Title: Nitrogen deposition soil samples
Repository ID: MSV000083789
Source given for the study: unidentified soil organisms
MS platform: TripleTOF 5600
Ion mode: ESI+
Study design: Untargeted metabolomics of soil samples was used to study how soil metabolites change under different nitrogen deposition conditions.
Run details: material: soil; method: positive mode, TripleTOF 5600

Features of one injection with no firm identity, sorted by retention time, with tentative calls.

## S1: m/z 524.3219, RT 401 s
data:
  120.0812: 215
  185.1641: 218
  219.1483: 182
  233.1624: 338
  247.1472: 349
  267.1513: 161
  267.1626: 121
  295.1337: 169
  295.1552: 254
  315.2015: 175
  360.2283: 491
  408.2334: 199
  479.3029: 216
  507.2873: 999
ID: Precursor loses CH3NO to 479.3029. Small ions: 120.0812 C8H10N+. Often a marker: 120.0812 (phenylalanine immonium); isomers are possible.

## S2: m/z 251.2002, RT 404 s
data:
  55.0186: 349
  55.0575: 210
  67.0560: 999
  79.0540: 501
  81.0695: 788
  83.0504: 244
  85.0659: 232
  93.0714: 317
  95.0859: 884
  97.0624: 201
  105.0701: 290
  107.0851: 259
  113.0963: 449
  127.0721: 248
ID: Likely formula C16H26O2 ([M+H]+, ion C16H27O2+).
Peaks: 113.0963 C7H13O+; 107.0851 C8H11+; 105.0701 C8H9+; 95.0859 C7H11+; 85.0659 C5H9O+; 81.0695 C6H9+; 79.0540 C6H7+; 55.0186 C3H3O+

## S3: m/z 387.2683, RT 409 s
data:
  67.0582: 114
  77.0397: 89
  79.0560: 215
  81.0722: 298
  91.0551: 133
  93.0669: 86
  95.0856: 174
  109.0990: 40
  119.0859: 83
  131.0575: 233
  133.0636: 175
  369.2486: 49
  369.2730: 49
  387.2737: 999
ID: Small ions: 119.0859 C9H11+, 95.0856 C7H11+, 91.0551 C7H7+, 77.0397 C6H5+. Often a marker: 91.0551 (benzyl or tropylium); isomers are possible.

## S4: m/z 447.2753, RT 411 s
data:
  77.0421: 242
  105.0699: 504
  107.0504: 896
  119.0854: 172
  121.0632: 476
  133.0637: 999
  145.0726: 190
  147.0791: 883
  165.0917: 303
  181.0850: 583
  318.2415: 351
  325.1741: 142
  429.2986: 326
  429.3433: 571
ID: Small ions: 119.0854 C9H11+, 107.0504 C7H7O+, 105.0699 C8H9+. Tentative formulas, best first: C27H35N4O2+ (score 0.10, explains 71%).

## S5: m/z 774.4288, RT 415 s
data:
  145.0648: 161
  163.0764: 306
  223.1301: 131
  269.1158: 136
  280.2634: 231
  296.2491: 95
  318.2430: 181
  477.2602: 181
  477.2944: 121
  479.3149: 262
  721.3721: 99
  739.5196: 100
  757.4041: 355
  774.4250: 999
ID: Precursor loses NH3 to 757.4041.

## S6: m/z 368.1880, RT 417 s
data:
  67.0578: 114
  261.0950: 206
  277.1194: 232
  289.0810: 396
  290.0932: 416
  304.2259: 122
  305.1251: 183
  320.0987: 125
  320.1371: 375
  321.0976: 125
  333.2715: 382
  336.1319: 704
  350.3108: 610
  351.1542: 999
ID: Unassigned.

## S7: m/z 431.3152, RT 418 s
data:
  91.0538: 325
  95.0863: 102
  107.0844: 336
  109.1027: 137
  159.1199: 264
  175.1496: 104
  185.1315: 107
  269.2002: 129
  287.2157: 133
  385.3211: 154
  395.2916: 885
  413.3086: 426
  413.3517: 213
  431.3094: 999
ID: Small ions: 95.0863 C7H11+, 91.0538 C7H7+. Often a marker: 91.0538 (benzyl or tropylium); isomers are possible.

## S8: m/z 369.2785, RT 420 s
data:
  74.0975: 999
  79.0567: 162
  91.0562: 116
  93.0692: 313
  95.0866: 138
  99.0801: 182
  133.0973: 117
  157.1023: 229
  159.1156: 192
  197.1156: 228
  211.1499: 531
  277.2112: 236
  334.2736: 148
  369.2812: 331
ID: Ion formula probably C25H37O2+.
